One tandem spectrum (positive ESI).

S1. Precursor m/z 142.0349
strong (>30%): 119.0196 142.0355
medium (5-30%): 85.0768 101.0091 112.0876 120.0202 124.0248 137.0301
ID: Reads as magnesium adduct ion (MgC4H8NO3+). A better scan would help confirm this. Elutes at 553 s.

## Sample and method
Instrument: Q Exactive
Preparation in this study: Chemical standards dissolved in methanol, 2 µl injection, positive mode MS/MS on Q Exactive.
Sample: extract: methanol; material: chemical standards of root exudate compounds; method: positive mode MS/MS, Q Exactive, 2 µl injection; run type: standard
Study: Library of exudate compounds
